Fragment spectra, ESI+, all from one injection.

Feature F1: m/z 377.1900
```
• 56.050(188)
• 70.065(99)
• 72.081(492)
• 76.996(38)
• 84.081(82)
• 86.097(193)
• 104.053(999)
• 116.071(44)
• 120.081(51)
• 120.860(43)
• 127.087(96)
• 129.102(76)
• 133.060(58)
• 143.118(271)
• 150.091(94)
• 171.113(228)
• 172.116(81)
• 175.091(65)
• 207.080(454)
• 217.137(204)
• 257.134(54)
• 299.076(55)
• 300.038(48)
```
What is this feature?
Fragments with one fitting formula: 171.113 C8H15N2O2+, 143.118 C7H15N2O+, 129.102 C6H13N2O+, 127.087 C6H11N2O+, 120.081 C8H10N+, 86.097 C5H12N+, 84.081 C5H10N+, 72.081 C4H10N+, 70.065 C4H8N+, 56.050 C3H6N+. Candidate ion formulas, none certain: C20H29N2O3S+, score 0.08. Retention time: 0.7 min.

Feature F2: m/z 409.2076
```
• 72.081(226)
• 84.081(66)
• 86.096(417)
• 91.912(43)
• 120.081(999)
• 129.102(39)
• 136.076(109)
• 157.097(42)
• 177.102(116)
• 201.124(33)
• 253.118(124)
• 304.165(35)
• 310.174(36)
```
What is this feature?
Tentatively Asn-Tyr-Ile, CCC(C)C(NC(=O)C(Cc1ccc(O)cc1)NC(=O)C(N)CC(N)=O)C(=O)O or a related isomer (C19H28N4O6, [M+H]+). This scan alone may not settle the call. Retention time: 2.2 min.
Annotated peaks: 253.118 C12H17N2O4+; 177.102 C10H13N2O+; 157.097 C7H13N2O2+; 136.076 C8H10NO+; 120.081 C8H10N+; 86.096 C5H12N+; 84.081 C5H10N+; 72.081 C4H10N+

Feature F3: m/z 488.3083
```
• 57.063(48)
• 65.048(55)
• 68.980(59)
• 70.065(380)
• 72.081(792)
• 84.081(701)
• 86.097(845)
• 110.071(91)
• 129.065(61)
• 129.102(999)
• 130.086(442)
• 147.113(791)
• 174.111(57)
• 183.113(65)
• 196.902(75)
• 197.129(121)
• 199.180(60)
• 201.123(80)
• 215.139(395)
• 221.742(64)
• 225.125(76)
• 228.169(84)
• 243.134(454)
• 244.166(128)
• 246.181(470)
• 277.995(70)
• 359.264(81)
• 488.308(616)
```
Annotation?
Ion C22H42N5O7+, likely [M+H]+ of C22H41N5O7; structure open. Retention time: 0.5 min.
Annotated peaks: 488.308 C22H42N5O7+ (precursor); 359.264 C17H35N4O4+; 246.181 C11H24N3O3+; 244.166 C11H22N3O3+; 243.134 C11H19N2O4+; 215.139 C10H19N2O3+; 201.123 C9H17N2O3+; 199.180 C11H23N2O+; 197.129 C10H17N2O2+; 183.113 C9H15N2O2+; 147.113 C6H15N2O2+; 130.086 C6H12NO2+; 129.102 C6H13N2O+; 110.071 C5H8N3+; 86.097 C5H12N+; 84.081 C5H10N+; 72.081 C4H10N+; 70.065 C4H8N+
Ranked candidates for C22H41N5O7 [M+H]+: CC(C)CC(NC(=O)C(N)CCC(=O)O)C(=O)NC(C(=O)NC(CCCCN)C(=O)O)C(C)C (in silico) (5%); CCC(C)C(NC(=O)C(N)CCC(=O)O)C(=O)NC(C(=O)NC(CCCCN)C(=O)O)C(C)C (in silico) (3%); CC(C)CC(N)C(=O)NC(CCC(=O)O)C(=O)NC(C(=O)NC(CCCCN)C(=O)O)C(C)C (in silico) (3%); other (89%)

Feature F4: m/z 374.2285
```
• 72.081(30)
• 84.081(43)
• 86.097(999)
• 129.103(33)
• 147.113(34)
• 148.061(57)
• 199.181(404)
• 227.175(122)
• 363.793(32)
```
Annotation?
Tentatively Ile-Ile-Glu, CCC(C)C(N)C(=O)NC(C(=O)NC(CCC(=O)O)C(=O)O)C(C)CC or a related isomer (C17H31N3O6, [M+H]+). Retention time: 1.1 min.
Annotated peaks: 227.175 C12H23N2O2+; 199.181 C11H23N2O+; 148.061 C5H10NO4+; 86.097 C5H12N+; 84.081 C5H10N+
Ranked candidates for C17H31N3O6 [M+H]+: Ile-Ile-Glu, CCC(C)C(N)C(=O)NC(C(=O)NC(CCC(=O)O)C(=O)O)C(C)CC (13%); Leu-Leu-Glu, CC(C)CC(N)C(=O)NC(CC(C)C)C(=O)NC(CCC(=O)O)C(=O)O (10%); Ile-Leu-Glu, CCC(C)C(N)C(=O)NC(CC(C)C)C(=O)NC(CCC(=O)O)C(=O)O (7%); Leu-Ile-Glu, CCC(C)C(NC(=O)C(N)CC(C)C)C(=O)NC(CCC(=O)O)C(=O)O (5%); other (65%)

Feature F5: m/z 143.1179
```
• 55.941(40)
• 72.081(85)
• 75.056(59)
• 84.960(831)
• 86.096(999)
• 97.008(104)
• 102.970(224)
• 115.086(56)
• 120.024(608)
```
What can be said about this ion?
Ion C7H15N2O+, likely [M+H]+ of C7H14N2O; structure open. Some main peaks are unassigned, so the spectrum may be mixed. Retention time: 2.0 min.

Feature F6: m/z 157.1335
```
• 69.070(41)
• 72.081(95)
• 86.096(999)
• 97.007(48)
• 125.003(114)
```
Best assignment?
Ion C8H17N2O+, likely [M+H]+ of C8H16N2O; structure open. Retention time: 2.0 min.
Annotated peaks: 86.096 C5H12N+ loss of C3H5NO; 72.081 C4H10N+ loss of C4H7NO; 69.070 C5H9+ loss of C3H8N2O

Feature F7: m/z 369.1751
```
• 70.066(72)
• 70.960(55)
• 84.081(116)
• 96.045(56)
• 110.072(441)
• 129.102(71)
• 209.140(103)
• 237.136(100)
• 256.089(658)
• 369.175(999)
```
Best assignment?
Fragments with one fitting formula: 129.102 C6H13N2O+, 110.072 C5H8N3+, 84.081 C5H10N+, 70.066 C4H8N+. Retention time: 0.8 min.

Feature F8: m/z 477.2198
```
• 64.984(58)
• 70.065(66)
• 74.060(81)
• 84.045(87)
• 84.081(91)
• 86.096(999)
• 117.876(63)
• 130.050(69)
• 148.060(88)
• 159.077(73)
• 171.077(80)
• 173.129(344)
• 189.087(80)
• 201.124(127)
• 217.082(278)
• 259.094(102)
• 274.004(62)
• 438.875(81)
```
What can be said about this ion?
Fragments with one fitting formula: 173.129 C8H17N2O2+, 171.077 C7H11N2O3+, 130.050 C5H8NO3+, 86.096 C5H12N+, 84.081 C5H10N+, 84.045 C4H6NO+, 74.060 C3H8NO+, 70.065 C4H8N+. Candidate ion formulas, none certain: C22H34N2NaO8+, score 0.10. Retention time: 0.6 min.

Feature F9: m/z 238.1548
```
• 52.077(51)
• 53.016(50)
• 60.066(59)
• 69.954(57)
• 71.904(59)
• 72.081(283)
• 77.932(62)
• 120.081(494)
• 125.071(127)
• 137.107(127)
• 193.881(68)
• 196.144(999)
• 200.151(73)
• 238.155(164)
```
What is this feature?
Tentative composition C12H20N3O2+. Retention time: 1.0 min.
Annotated peaks: 238.155 C12H20N3O2+ (precursor); 196.144 C10H18N3O+ loss of C2H2O; 137.107 C8H13N2+; 125.071 C6H9N2O+; 120.081 C8H10N+; 72.081 C4H10N+

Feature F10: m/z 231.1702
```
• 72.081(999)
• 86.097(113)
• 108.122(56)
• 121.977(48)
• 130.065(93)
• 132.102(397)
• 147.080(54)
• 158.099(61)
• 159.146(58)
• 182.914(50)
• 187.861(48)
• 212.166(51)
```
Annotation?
Ion C11H23N2O3+, likely [M+H]+ of C11H22N2O3; structure open. This scan alone may not settle the call. Retention time: 2.0 min.
Annotated peaks: 132.102 C6H14NO2+ loss of C5H9NO; 86.097 C5H12N+; 72.081 C4H10N+
Ranked candidates for C11H22N2O3 [M+H]+: Valylleucine, CC(C)CC(NC(=O)C(N)C(C)C)C(=O)O (16%); ValylIsoleucine, CCC(C)C(NC(=O)C(N)C(C)C)C(=O)O (5%); other (79%)

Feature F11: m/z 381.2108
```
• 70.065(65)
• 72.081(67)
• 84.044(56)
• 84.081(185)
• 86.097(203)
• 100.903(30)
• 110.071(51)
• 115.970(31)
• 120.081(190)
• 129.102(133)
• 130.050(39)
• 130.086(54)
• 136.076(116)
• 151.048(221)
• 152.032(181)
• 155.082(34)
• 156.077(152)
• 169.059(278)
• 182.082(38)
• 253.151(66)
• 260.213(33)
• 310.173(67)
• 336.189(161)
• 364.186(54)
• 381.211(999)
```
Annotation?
Ion C16H30N4NaO5+, likely [M+Na]+ of C16H30N4O5; structure open. This ion alone may not settle the call. Retention time: 0.5 min.
Annotated peaks: 381.211 C16H30N4NaO5+ (precursor); 336.189 C15H27N3NaO4+ loss of CH3NO; 310.173 C13H25N3NaO4+ loss of C3H5NO; 253.151 C8H21N4O5+; 182.082 C9H12NO3+; 169.059 C5H10N2NaO3+; 156.077 C6H10N3O2+; 155.082 C7H11N2O2+; 152.032 C5H7NNaO3+; 151.048 C5H8N2NaO2+; 136.076 C8H10NO+; 130.086 C6H12NO2+; 130.050 C5H8NO3+; 129.102 C6H13N2O+; 120.081 C8H10N+; 110.071 C5H8N3+; 86.097 C5H12N+; 84.081 C5H10N+; 84.044 C4H6NO+; 72.081 C4H10N+; 70.065 C4H8N+

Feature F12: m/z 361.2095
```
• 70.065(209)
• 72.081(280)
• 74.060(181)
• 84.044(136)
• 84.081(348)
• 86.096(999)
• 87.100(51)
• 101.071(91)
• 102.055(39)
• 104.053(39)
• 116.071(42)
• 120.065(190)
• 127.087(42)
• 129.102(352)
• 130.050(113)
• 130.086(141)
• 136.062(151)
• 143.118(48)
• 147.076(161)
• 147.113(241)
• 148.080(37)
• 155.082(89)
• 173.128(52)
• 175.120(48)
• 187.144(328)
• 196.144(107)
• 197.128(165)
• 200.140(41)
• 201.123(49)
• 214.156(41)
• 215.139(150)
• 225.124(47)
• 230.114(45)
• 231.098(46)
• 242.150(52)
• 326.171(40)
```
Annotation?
Tentatively Leu-Gln-Thr, CC(C)CC(N)C(=O)NC(CCC(N)=O)C(=O)NC(C(=O)O)C(C)O or a related isomer (C15H28N4O6, [M+H]+). Retention time: 0.5 min.
Annotated peaks: 326.171 C15H24N3O5+ loss of H2O + NH3; 242.150 C11H20N3O3+; 231.098 C9H15N2O5+; 230.114 C9H16N3O4+; 225.124 C11H17N2O3+; 215.139 C10H19N2O3+; 201.123 C9H17N2O3+; 200.140 C9H18N3O2+; 197.128 C10H17N2O2+; 196.144 C10H18N3O+; 187.144 C9H19N2O2+; 175.120 C6H15N4O2+; 173.128 C8H17N2O2+; 155.082 C7H11N2O2+; 147.113 C6H15N2O2+; 147.076 C5H11N2O3+; 143.118 C7H15N2O+; 130.086 C6H12NO2+; 130.050 C5H8NO3+; 129.102 C6H13N2O+; 127.087 C6H11N2O+; 120.065 C4H10NO3+; 116.071 C5H10NO2+; 101.071 C4H9N2O+; 86.096 C5H12N+; 84.081 C5H10N+; 84.044 C4H6NO+; 74.060 C3H8NO+; 72.081 C4H10N+; 70.065 C4H8N+
Ranked candidates for C15H28N4O6 [M+H]+: Leu-Gln-Thr, CC(C)CC(N)C(=O)NC(CCC(N)=O)C(=O)NC(C(=O)O)C(C)O (33%); Leu-Thr-Gln, CC(C)CC(N)C(=O)NC(C(=O)NC(CCC(N)=O)C(=O)O)C(C)O (5%); Ile-Gln-Thr, CCC(C)C(N)C(=O)NC(CCC(N)=O)C(=O)NC(C(=O)O)C(C)O (5%); other (57%)

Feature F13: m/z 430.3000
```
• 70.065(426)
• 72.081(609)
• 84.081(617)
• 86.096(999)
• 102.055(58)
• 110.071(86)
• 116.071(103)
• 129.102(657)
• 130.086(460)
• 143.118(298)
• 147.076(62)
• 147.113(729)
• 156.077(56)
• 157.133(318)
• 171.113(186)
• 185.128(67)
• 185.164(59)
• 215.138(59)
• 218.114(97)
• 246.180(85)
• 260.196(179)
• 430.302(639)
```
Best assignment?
Tentatively CCC(C)C(N)C(=O)NC(C(=O)NC(C)C(=O)NC(CCCCN)C(=O)O)C(C)C or a related isomer (C20H39N5O5, [M+H]+). Class: Polypeptides. Retention time: 0.5 min.
Annotated peaks: 430.302 C20H40N5O5+ (precursor); 260.196 C12H26N3O3+; 218.114 C8H16N3O4+; 185.128 C9H17N2O2+; 171.113 C8H15N2O2+; 157.133 C8H17N2O+; 156.077 C6H10N3O2+; 147.113 C6H15N2O2+; 143.118 C7H15N2O+; 130.086 C6H12NO2+; 129.102 C6H13N2O+; 116.071 C5H10NO2+; 110.071 C5H8N3+; 102.055 C4H8NO2+; 86.096 C5H12N+; 84.081 C5H10N+; 72.081 C4H10N+; 70.065 C4H8N+

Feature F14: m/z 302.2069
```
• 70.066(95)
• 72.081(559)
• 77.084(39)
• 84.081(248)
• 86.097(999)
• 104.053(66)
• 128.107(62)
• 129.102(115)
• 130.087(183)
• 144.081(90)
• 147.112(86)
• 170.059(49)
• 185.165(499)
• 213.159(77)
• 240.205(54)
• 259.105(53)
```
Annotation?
Tentatively Ile-Val-Ala, CCC(C)C(N)C(=O)NC(C(=O)NC(C)C(=O)O)C(C)C or a related isomer (C14H27N3O4, [M+H]+). Retention time: 0.7 min.
Annotated peaks: 213.159 C11H21N2O2+ loss of C3H7NO2; 185.165 C10H21N2O+; 147.112 C6H15N2O2+; 144.081 C10H10N+; 130.087 C6H12NO2+; 129.102 C6H13N2O+; 128.107 C7H14NO+; 86.097 C5H12N+; 84.081 C5H10N+; 72.081 C4H10N+; 70.066 C4H8N+
Ranked candidates for C14H27N3O4 [M+H]+: Ile-Val-Ala, CCC(C)C(N)C(=O)NC(C(=O)NC(C)C(=O)O)C(C)C (24%); Val-Ile-Ala, CCC(C)C(NC(=O)C(N)C(C)C)C(=O)NC(C)C(=O)O (4%); Leu-Val-Ala, CC(C)CC(N)C(=O)NC(C(=O)NC(C)C(=O)O)C(C)C (3%); other (69%)

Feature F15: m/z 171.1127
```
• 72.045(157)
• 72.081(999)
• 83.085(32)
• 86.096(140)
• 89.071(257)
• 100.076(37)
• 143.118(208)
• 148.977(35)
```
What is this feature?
Ion C8H15N2O2+, likely [M+H]+ of C8H14N2O2; structure open. Class: Carboxylic acids and derivatives. Retention time: 0.9 min.
Annotated peaks: 143.118 C7H15N2O+ loss of CO; 89.071 C3H9N2O+ loss of C5H6O; 86.096 C5H12N+ loss of C3H3NO2; 72.081 C4H10N+ loss of C4H5NO2; 72.045 C3H6NO+ loss of C5H9NO
Ranked candidates for C8H14N2O2 [M+H]+: 2-methyl-5-propan-2-yl-2,5-dihydropyrazine-3,6-diol, CC1N=C(O)C(C(C)C)N=C1O (19%); other (81%)

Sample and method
Organism or sample type: Mus musculus
Instrument: Q Exactive
Material: feces
Time: day 62
Strain: C57BL/6N
Social defeat: SD
Setting: chronic disruption of rhythms
Latitude and longitude as deposited: 40.10 N, 107.25 W
Method: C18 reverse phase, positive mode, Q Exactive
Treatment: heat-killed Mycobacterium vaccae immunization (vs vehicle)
Dataset: ONR Primary - Stool
Keywords: GNPS, stool, sleep, metabolomics
